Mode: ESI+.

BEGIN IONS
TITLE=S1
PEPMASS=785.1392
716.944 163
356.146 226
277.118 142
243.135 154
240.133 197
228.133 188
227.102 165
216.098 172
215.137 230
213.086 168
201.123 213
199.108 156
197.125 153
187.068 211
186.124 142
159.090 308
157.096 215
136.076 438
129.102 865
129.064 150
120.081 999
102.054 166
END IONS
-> Low-mass fragments fit 136.076 C8H10NO+, 102.054 C4H8NO2+. Often a marker: 136.076 (tyrosine immonium); isomers are possible. tR 7.5 min.

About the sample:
Organism or sample type: Homo sapiens
MS platform: maXis
Study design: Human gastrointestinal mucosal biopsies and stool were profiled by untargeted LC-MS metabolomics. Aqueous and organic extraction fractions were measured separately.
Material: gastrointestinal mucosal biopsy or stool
Method: aqueous extract, maXis
Title: Human dataset
Repository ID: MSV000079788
